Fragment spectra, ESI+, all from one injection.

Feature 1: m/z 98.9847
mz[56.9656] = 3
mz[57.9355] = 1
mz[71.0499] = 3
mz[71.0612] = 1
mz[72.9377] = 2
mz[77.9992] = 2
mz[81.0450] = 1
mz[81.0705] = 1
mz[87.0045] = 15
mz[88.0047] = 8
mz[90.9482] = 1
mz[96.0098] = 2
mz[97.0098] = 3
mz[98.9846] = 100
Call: No annotation. Retention time: 2.7 min.

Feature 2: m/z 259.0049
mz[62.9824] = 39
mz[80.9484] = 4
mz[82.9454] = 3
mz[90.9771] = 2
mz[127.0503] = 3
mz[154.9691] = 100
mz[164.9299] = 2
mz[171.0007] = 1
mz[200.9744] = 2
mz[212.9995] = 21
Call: Likely inorganic or metal-containing ion. Estimated probability 0.65. Retention time: 0.4 min.

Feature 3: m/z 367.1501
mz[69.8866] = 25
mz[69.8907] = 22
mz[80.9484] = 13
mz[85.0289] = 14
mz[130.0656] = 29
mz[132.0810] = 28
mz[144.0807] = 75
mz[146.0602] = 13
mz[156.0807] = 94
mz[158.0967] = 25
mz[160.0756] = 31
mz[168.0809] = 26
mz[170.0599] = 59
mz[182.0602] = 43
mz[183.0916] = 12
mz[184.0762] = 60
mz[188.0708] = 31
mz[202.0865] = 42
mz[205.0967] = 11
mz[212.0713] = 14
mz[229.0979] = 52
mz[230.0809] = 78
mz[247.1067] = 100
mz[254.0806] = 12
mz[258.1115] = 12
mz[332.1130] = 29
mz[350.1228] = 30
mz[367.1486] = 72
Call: Possibly a dimer of the ion at 184.0762. Losses from the precursor: H2O + NH3 to 332.1130, C6H10O5 to 205.0967. Ranked ion formulas (unconfirmed): C17H23N2O7+ (90% of fragment height). Top candidate: [M+H]+ of C17H22N2O7. If C17H23N2O7+: fragments: 350.1228 C17H20NO7+, 332.1130 C17H18NO6+, 254.0806 C15H12NO3+, 230.0809 C13H12NO3+, 229.0979 C13H13N2O2+, 205.0967 C11H13N2O2+, 202.0865 C12H12NO2+, 188.0708 C11H10NO2+, 184.0762 C12H10NO+, 183.0916 C12H11N2+, 182.0602 C12H8NO+, 170.0599 C11H8NO+, 168.0809 C12H10N+, 160.0756 C10H10NO+, 158.0967 C11H12N+, 156.0807 C11H10N+, 146.0602 C9H8NO+, 144.0807 C10H10N+, 132.0810 C9H10N+, 130.0656 C9H8N+, 85.0289 C4H5O2+. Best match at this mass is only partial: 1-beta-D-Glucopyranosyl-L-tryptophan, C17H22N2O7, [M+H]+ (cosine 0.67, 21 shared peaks). Retention time: 0.7 min.

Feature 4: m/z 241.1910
mz[55.0551] = 8 C4H7+
mz[56.9653] = 4
mz[57.0708] = 6 C4H9+
mz[60.0452] = 5 C2H6NO+
mz[67.0363] = 4
mz[67.0550] = 6 C5H7+
mz[69.0706] = 9 C5H9+
mz[72.9829] = 4
mz[79.0550] = 5 C6H7+
mz[83.0860] = 5 C6H11+
mz[89.0599] = 5
mz[91.0542] = 5 C7H7+
mz[95.0863] = 6 C7H11+
mz[107.0859] = 6 C8H11+
mz[109.0651] = 32 C7H9O+
mz[109.1013] = 8 C8H13+
mz[125.9471] = 4
mz[137.0961] = 36 C9H13O+
mz[154.1226] = 88 C9H16NO+ loss of C4H9NO
mz[161.0216] = 4
mz[171.1267] = 4
mz[176.9334] = 6
mz[176.9812] = 15
mz[194.9436] = 75
mz[196.1336] = 100 C11H18NO2+ loss of C2H7N
mz[199.9968] = 63
mz[217.9603] = 44
mz[218.0066] = 31
Call: Best ion formula, uncertain: C13H25N2O2+. Estimated probability 0.80. Retention time: 3.4 min.

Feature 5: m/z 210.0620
mz[80.9486] = 14
mz[82.9455] = 3
mz[84.0453] = 3
mz[84.0811] = 3
mz[85.0742] = 2
mz[87.0444] = 3
mz[89.9781] = 2
mz[108.9141] = 4
mz[117.9876] = 17
mz[126.0300] = 14 C4H4N3O2+ loss of C3H4N2O
mz[127.8694] = 4
mz[129.0182] = 16 C3H3N3O3+•
mz[131.9292] = 3
mz[133.9272] = 4
mz[141.0407] = 18 C4H5N4O2+ loss of C3H3NO
mz[146.0188] = 63
mz[147.0286] = 11
mz[149.9407] = 8
mz[151.9378] = 3
mz[152.0090] = 2
mz[157.0132] = 2
mz[168.9436] = 2
mz[169.0357] = 100 C5H5N4O3+ loss of C2H3N
mz[170.0195] = 4
mz[186.9066] = 12
mz[186.9650] = 4
mz[192.1018] = 8
mz[204.9681] = 3
Call: Tentatively Uric acid, O=c1[nH]c(=O)c2[nH]c(O)nc2[nH]1 (C5H4N4O3, [M+CH3CN+H]+). Another ion of the same compound would help confirm this. Estimated probability 0.51. Retention time: 0.5 min.

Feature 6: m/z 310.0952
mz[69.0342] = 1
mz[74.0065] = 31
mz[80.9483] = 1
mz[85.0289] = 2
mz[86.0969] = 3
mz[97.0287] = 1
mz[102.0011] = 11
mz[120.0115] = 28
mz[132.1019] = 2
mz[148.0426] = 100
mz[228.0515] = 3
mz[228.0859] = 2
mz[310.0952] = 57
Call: Losses from the precursor: C6H10O5 to 148.0426. Ranked ion formulas (unconfirmed): C11H20NO7S+ (93% of fragment height). Top candidate: [M+H]+ of C11H19NO7S. If C11H20NO7S+: main product ions: 148.0426 C5H10NO2S+, 120.0115 C3H6NO2S+, 102.0011 C3H4NOS+, 74.0065 C2H4NS+. Retention time: 0.5 min.

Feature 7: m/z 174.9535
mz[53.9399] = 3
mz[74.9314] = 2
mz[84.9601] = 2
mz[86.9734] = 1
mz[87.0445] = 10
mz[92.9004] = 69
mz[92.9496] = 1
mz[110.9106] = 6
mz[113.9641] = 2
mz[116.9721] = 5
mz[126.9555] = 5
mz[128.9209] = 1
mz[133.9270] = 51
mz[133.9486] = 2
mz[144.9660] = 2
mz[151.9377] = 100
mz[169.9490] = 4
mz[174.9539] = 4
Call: Likely inorganic or metal-containing ion. Estimated probability 0.80. Retention time: 0.8 min.

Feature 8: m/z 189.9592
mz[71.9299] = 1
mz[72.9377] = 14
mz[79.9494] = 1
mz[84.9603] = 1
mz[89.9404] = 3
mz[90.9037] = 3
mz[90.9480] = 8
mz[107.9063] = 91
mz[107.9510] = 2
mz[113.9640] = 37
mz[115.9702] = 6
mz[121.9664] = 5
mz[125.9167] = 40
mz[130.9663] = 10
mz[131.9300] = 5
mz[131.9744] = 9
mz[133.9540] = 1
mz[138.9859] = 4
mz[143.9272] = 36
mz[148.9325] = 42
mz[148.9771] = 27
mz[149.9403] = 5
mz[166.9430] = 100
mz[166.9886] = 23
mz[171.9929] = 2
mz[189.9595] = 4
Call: Likely inorganic or metal-containing ion. Estimated probability 0.80. Retention time: 0.8 min.

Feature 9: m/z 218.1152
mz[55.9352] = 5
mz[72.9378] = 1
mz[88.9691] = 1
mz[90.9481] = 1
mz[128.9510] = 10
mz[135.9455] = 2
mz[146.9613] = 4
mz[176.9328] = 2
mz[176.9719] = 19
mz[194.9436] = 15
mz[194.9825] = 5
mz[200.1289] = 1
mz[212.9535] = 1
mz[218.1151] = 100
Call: Composition C11H17NNaO2+; not identified further. Another ion of the same compound would help confirm this. Retention time: 3.4 min.

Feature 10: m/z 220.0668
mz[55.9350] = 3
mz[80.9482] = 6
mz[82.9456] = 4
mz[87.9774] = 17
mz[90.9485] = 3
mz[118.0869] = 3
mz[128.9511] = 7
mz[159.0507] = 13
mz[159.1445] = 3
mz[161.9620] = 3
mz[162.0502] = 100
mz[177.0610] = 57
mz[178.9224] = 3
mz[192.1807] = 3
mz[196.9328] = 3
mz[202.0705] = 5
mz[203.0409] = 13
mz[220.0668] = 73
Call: Losses from the precursor: NH3 to 203.0409, HNCO to 177.0610. Retention time: 0.4 min.

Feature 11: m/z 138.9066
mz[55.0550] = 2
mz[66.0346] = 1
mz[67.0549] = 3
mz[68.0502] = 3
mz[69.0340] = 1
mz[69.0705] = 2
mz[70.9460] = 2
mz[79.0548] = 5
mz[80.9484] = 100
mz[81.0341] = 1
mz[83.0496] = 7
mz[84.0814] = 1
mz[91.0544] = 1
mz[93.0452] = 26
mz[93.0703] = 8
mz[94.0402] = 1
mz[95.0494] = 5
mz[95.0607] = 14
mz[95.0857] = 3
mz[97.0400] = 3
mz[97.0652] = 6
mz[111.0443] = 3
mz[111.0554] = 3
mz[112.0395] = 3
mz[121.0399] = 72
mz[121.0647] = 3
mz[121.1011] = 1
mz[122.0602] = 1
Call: No confident match or formula. Retention time: 0.4 min.

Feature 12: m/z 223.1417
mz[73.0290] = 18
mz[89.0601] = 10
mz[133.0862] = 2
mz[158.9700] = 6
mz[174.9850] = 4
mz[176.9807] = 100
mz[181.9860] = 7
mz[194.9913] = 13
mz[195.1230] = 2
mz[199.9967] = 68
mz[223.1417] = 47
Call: By mass alone: 89.0601 C4H9O2+, 73.0290 C3H5O2+. Retention time: 2.9 min.

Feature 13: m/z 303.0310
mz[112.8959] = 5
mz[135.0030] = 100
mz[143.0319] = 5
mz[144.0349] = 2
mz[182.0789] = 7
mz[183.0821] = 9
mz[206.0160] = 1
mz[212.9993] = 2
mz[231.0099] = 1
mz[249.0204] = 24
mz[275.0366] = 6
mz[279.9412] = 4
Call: Ranked ion formulas (unconfirmed): C10H12ClN4O3S+ (65% of fragment height). Retention time: 0.4 min.

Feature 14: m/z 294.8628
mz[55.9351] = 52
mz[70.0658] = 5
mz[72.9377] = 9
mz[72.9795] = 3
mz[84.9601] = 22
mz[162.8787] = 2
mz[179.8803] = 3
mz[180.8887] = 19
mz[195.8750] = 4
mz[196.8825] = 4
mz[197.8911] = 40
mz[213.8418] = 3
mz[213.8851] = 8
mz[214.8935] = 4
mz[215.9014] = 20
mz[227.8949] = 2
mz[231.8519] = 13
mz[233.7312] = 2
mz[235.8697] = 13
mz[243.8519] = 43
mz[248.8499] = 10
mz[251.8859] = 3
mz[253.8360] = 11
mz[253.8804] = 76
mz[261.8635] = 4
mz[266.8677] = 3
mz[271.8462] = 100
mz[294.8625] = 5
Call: Likely inorganic or metal-containing ion. Estimated probability 0.80. Retention time: 0.9 min.

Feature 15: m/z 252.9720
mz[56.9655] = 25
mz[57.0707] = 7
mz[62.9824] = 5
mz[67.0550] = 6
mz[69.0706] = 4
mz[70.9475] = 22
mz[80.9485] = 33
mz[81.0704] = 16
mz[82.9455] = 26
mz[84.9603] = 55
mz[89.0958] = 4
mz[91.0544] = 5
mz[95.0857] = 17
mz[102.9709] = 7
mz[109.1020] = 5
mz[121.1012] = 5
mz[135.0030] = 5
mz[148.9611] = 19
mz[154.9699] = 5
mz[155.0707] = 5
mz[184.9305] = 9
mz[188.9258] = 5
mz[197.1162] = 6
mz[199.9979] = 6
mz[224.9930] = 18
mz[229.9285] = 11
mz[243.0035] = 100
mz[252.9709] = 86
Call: Unknown. Retention time: 0.5 min.

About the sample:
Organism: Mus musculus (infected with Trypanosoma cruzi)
Acquired on: Q Exactive
Preparation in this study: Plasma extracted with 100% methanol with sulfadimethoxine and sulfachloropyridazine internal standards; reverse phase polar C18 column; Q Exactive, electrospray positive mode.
Run details: treatment: vehicle; latitude and longitude as deposited: 35.19 N, 97.44 W; health: acute Chagas disease; extract: methanol (100%); method: polar C18, positive mode, Q Exactive; material: blood plasma
Title: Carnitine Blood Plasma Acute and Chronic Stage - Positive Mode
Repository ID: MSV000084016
